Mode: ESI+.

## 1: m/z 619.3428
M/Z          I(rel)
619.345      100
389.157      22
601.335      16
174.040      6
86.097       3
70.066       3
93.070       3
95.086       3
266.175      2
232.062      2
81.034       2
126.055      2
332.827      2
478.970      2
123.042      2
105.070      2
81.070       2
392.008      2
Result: Small ions: 126.055 C6H8NO2+, 105.070 C8H9+, 95.086 C7H11+, 93.070 C7H9+, 86.097 C5H12N+, 81.070 C6H9+. Often a marker: 86.097 (leucine or isoleucine immonium); isomers are possible. tR 683 s.

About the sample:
Organism or sample type: Streptomyces clavuligerus
Strain: ATCC 27064
Project: Streptomyces clavuligerus Lab
Repository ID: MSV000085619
